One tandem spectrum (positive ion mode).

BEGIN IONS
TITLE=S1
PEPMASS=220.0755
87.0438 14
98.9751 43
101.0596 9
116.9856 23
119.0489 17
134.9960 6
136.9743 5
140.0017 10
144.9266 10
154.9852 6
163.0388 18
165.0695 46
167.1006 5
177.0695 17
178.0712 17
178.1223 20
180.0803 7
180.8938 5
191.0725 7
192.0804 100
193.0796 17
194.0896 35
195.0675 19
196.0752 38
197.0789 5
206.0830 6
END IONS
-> C15H10NO+; most likely C15H9NO as [M+H]+. No structure assigned.
